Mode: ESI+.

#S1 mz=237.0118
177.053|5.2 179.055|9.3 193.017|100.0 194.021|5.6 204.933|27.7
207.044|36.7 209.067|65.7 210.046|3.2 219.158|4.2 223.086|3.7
Likely inorganic or metal-containing ion. This scan alone may not settle the call. Estimated probability 0.76. Observed at 12.2 min.

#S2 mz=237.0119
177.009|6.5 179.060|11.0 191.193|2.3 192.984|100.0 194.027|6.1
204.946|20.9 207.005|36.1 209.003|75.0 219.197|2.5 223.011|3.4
Likely inorganic or metal-containing ion. This scan alone may not settle the call. Estimated probability 0.75. Observed at 12.4 min.

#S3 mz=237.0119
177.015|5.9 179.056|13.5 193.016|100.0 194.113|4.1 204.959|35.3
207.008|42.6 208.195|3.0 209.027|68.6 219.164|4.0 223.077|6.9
Likely inorganic or metal-containing ion. This scan alone may not settle the call. Estimated probability 0.78. Observed at 12.1 min.

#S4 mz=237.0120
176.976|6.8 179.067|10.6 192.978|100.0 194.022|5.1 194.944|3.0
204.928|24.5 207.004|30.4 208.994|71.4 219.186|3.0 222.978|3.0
Likely inorganic or metal-containing ion. This scan alone may not settle the call. Estimated probability 0.70. Observed at 12.4 min.

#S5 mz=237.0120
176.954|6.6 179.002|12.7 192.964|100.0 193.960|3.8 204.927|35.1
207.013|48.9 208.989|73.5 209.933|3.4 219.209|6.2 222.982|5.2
Likely inorganic or metal-containing ion. This scan alone may not settle the call. Estimated probability 0.78. Observed at 12.1 min.

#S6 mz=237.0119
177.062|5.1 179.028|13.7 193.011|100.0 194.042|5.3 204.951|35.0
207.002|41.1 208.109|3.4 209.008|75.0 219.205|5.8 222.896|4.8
Likely inorganic or metal-containing ion. This scan alone may not settle the call. Estimated probability 0.78. Observed at 12.1 min.

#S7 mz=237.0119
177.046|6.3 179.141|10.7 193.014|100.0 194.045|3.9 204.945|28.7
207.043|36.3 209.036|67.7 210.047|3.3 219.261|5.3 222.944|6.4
Likely inorganic or metal-containing ion. This scan alone may not settle the call. Estimated probability 0.78. Observed at 12.1 min.

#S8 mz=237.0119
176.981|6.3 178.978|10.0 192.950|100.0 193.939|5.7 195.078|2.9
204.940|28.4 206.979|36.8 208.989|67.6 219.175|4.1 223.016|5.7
Likely inorganic or metal-containing ion. This scan alone may not settle the call. Estimated probability 0.78. Observed at 12.2 min.

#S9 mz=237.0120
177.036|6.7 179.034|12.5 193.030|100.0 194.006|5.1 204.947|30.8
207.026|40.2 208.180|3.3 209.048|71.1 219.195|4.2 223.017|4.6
Likely inorganic or metal-containing ion. This scan alone may not settle the call. Estimated probability 0.78. Observed at 12.2 min.

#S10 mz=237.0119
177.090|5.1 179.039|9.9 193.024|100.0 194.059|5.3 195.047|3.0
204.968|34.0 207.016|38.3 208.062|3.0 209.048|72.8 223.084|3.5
Likely inorganic or metal-containing ion. This scan alone may not settle the call. Estimated probability 0.78. Observed at 12.2 min.

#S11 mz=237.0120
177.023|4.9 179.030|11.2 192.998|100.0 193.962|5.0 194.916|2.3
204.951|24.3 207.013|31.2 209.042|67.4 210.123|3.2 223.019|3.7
Likely inorganic or metal-containing ion. This scan alone may not settle the call. Estimated probability 0.78. Observed at 12.5 min.

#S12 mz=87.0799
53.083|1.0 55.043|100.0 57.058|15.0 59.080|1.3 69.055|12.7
Best ion formula, uncertain: C5H11O+. This scan alone may not settle the call. Some main peaks are unassigned, so the spectrum may be mixed. Observed at 12.1 min.

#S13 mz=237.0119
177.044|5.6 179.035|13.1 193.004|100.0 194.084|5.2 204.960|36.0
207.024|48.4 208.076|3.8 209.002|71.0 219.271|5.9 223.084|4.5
Likely inorganic or metal-containing ion. This scan alone may not settle the call. Estimated probability 0.78. Observed at 12.1 min.

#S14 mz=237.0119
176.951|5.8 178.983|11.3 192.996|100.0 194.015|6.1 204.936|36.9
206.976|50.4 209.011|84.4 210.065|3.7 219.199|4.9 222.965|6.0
Likely inorganic or metal-containing ion. This scan alone may not settle the call. Estimated probability 0.78. Observed at 12.2 min.

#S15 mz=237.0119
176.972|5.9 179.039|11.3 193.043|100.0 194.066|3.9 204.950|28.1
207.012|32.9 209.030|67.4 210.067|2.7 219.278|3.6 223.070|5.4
Likely inorganic or metal-containing ion. This scan alone may not settle the call. Estimated probability 0.77. Observed at 12.2 min.

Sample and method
Source: Homo sapiens
Acquired on: LTQ Orbitrap Velos (Thermo Scientific)
Material: maternal plasma
Study: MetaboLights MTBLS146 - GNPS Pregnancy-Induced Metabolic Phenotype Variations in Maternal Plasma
